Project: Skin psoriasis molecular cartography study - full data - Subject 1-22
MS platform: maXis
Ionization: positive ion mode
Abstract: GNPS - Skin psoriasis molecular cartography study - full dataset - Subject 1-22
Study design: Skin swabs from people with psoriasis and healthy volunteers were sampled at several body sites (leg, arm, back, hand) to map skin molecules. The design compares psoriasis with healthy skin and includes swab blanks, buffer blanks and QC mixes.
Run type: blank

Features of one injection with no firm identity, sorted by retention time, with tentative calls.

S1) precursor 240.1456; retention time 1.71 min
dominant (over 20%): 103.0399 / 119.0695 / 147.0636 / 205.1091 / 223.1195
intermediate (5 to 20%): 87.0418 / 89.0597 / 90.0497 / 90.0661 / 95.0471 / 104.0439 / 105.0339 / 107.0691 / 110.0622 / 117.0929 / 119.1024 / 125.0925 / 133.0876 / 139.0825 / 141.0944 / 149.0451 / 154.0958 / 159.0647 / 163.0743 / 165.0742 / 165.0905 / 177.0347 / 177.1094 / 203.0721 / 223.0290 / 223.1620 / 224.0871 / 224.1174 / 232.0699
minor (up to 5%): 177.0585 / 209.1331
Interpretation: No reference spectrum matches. No confident formula. Mass differences fit NH3 to 223.1195, H2O + NH3 to 205.1091. Small ions: 89.0597 C4H9O2+.

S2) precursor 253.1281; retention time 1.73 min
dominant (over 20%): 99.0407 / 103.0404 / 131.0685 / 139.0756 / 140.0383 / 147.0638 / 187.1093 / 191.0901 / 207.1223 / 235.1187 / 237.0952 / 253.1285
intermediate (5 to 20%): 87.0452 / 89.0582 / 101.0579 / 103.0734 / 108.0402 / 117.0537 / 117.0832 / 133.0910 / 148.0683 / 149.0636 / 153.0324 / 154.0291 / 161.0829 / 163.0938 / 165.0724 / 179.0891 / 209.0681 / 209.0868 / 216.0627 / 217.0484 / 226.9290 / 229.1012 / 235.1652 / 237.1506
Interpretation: Ion formula probably C10H21O7+.

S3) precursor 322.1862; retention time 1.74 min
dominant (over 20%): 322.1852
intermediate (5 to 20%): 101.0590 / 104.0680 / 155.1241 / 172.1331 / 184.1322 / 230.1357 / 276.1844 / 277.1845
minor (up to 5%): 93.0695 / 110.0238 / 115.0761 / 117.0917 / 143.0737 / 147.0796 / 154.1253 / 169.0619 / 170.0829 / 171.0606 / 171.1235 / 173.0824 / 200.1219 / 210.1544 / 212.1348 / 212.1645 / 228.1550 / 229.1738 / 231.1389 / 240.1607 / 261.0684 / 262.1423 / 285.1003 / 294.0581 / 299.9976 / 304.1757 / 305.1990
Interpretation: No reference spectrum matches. No confident formula. Mass differences fit H2O to 304.1757. Small ions: 117.0917 C6H13O2+, 115.0761 C6H11O2+, 110.0238 C5H4NO2+, 93.0695 C7H9+.

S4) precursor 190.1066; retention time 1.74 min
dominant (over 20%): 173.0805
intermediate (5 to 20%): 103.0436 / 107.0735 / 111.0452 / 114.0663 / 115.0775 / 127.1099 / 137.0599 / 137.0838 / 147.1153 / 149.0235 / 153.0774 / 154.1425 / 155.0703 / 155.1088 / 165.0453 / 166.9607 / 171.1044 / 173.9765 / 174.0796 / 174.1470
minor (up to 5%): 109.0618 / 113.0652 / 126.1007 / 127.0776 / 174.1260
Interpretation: Ion formula probably C8H16NO4+. Estimated probability 0.81.
Peak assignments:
111.0452: C6H7O2+ loss of C2H9NO2
137.0599: C8H9O2+ loss of 2 H2O + NH3
155.0703: C8H11O3+ loss of H2O + NH3
173.0805: C8H13O4+ loss of NH3

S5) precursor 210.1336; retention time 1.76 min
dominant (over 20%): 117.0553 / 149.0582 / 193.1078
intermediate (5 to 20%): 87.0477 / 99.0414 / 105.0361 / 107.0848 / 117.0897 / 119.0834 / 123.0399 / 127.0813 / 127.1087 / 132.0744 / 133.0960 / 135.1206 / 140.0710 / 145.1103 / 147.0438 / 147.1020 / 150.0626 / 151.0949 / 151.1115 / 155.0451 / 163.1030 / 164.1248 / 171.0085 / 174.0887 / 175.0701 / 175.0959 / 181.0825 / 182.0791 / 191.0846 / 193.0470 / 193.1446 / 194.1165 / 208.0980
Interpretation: Ion formula probably C8H20NO5+. This spectrum alone may not be enough to confirm it.

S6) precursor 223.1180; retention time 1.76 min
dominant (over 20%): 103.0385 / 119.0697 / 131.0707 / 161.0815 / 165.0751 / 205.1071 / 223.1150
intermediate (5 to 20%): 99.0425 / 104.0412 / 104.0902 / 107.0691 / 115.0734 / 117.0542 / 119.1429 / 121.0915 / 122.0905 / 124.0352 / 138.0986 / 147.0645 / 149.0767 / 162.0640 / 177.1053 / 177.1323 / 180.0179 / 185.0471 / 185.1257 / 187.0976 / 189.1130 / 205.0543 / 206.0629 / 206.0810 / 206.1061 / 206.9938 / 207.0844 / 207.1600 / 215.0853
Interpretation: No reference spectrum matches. Candidate ion formulas, none certain: C9H19O6+, score 0.91. The first would be C9H18O6 as [M+H]+. Assuming C9H19O6+: main product ions: 205.1071 C9H17O5+, 187.0976 C9H15O4+, 165.0751 C6H13O5+, 161.0815 C7H13O4+, 147.0645 C6H11O4+, 131.0707 C6H11O3+, 119.0697 C5H11O3+, 117.0542 C5H9O3+, 107.0691 C4H11O3+, 103.0385 C4H7O3+. Mass differences fit H2O to 205.1071, 2 H2O to 187.0976.

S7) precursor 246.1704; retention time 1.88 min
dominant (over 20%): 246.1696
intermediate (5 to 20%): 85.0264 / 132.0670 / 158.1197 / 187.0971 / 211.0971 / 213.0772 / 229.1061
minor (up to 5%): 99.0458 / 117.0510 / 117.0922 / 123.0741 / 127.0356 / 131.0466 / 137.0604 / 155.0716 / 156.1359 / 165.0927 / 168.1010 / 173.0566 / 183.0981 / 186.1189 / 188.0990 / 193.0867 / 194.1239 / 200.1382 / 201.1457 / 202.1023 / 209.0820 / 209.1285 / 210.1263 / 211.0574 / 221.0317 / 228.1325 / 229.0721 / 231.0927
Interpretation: Ion formula probably C12H24NO4+. A better scan would help confirm this.

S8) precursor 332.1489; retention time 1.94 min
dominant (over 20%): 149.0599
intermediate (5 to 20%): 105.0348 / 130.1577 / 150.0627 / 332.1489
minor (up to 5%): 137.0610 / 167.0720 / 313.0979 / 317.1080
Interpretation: [M+NH4]+ of C18H18O5; a weak lead is Diethylene glycol dibenzoate, O=C(OCCOCCOC(=O)c1ccccc1)c1ccccc1 or something close to it. Estimated probability 0.52.
Chance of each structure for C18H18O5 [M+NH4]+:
Diethylene glycol dibenzoate, O=C(OCCOCCOC(=O)c1ccccc1)c1ccccc1 (0.36)
not listed (0.64)
Peak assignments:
149.0599: C9H9O2+
332.1489: C18H22NO5+ precursor

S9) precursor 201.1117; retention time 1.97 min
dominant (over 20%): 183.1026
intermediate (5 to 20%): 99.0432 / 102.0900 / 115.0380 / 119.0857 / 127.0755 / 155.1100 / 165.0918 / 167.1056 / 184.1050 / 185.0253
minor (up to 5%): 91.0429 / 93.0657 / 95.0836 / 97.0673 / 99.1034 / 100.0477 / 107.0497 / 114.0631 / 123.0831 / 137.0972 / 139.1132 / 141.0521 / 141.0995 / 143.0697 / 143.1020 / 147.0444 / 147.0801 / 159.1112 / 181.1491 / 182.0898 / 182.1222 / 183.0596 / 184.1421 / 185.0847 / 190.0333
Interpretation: Ion C10H17O4+, likely [M+H]+ of C10H16O4; structure open. Estimated probability 0.82.
Peak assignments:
99.0432: C5H7O2+
115.0380: C5H7O3+ loss of C5H10O
119.0857: C9H11+ loss of CH6O4
127.0755: C7H11O2+ loss of C3H6O2
137.0972: C9H13O+ loss of CH2O2 + H2O
147.0801: C10H11O+ loss of 3 H2O
165.0918: C10H13O2+ loss of 2 H2O
183.1026: C10H15O3+ loss of H2O

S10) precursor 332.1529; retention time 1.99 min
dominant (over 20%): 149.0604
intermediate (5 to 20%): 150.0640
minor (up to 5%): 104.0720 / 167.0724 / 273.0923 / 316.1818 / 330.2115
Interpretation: Ion formula probably C15H26NO5S+. Estimated probability 0.54.
Peak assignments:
149.0604: C9H9O2+

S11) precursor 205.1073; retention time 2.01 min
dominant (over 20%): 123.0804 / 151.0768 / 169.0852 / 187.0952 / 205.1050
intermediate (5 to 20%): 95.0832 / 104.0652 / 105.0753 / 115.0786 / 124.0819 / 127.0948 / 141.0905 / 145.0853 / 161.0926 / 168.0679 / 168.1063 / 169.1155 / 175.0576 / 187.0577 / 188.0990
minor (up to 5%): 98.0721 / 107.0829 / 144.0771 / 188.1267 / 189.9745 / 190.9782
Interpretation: The ion is C9H17O5+. A better scan would help confirm this. Estimated probability 0.91.
Peak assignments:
123.0804: C8H11O+ loss of CH6O4
141.0905: C8H13O2+ loss of CH2O2 + H2O
145.0853: C7H13O3+ loss of C2H4O2
169.0852: C9H13O3+ loss of 2 H2O
187.0952: C9H15O4+ loss of H2O
205.1050: C9H17O5+ precursor

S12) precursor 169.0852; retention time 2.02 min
dominant (over 20%): 109.0644 / 111.0425 / 123.0784 / 151.0755 / 169.0877
intermediate (5 to 20%): 95.0475 / 95.0834 / 97.0290 / 97.0662 / 105.0718 / 109.0256 / 110.0623 / 122.0185 / 123.0399 / 124.0814 / 127.0712 / 133.0654 / 141.0532 / 141.1229 / 150.0498 / 151.0370 / 152.0775 / 157.0603
minor (up to 5%): 111.0720 / 151.1101
Interpretation: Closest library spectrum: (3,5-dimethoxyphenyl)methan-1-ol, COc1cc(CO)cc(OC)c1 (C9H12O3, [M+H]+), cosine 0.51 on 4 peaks; too weak to name it. Candidate ion formulas, none certain: C9H13O3+, score 0.90. The first would be C9H12O3 as [M+H]+. Assuming C9H13O3+: fragments: 151.0755 C9H11O2+, 141.0532 C7H9O3+, 133.0654 C9H9O+, 109.0644 C7H9O+, 97.0290 C5H5O2+. Mass differences fit H2O to 151.0755, C2H4 to 141.0532, C2H4O2 to 109.0644.

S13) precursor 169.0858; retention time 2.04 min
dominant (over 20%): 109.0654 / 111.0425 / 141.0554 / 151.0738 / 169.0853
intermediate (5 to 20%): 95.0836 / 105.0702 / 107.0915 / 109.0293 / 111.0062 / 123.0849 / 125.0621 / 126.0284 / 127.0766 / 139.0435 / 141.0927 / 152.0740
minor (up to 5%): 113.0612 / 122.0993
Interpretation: The ion is C9H13O3+. A better scan would help confirm this.

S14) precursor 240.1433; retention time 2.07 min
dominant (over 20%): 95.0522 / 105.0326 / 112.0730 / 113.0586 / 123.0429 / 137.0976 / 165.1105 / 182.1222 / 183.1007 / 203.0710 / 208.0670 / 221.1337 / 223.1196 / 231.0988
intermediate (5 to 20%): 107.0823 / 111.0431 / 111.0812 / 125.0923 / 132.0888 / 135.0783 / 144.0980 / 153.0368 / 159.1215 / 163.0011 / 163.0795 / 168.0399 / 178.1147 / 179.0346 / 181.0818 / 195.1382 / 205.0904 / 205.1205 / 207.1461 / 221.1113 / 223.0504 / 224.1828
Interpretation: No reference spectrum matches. No confident formula. Mass differences fit C2H5NO2 to 165.1105. Small ions: 111.0812 C7H11O+.

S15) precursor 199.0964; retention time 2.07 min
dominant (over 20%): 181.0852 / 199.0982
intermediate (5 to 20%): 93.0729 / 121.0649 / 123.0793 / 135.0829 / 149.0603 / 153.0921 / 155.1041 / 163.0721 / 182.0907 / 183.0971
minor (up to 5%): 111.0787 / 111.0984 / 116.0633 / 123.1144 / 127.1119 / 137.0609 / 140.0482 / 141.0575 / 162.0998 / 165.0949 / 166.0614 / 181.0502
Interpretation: Ion C10H15O4+, likely [M+H]+ of C10H14O4; structure open. Estimated probability 0.82.
Chance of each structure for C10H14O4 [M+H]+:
CC1OC(=O)C2=C(O)CCCC2C1O (0.09)
CC1CC2C(=C(O)CCC2O)C(=O)O1 (0.05)
2-butyl-4-(hydroxymethyl)uran-3-carboxylic acid, CCCCc1occ(CO)c1C(=O)O (0.03)
not listed (0.83)
Peak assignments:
121.0649: C8H9O+ loss of C2H6O3
123.0793: C8H11O+ loss of C2H4O3
149.0603: C9H9O2+ loss of CH6O2
181.0852: C10H13O3+ loss of H2O
199.0982: C10H15O4+ precursor

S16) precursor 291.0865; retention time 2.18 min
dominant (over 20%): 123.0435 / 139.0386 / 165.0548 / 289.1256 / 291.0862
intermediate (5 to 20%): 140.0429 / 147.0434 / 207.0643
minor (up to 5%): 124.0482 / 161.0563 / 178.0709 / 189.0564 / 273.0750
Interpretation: [M+H]+ of C15H14O6, probably epicatechin, Oc1cc(O)c2c(c1)OC(c1ccc(O)c(O)c1)C(O)C2. Class: Flavonoids. Estimated probability 0.80.
Chance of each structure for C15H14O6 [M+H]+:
epicatechin, Oc1cc(O)c2c(c1)OC(c1ccc(O)c(O)c1)C(O)C2 (0.80)
not listed (0.20)
Peak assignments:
123.0435: C7H7O2+
139.0386: C7H7O3+
147.0434: C9H7O2+
165.0548: C9H9O3+
207.0643: C11H11O4+ loss of C4H4O2
273.0750: C15H13O5+ loss of H2O
291.0862: C15H15O6+ precursor
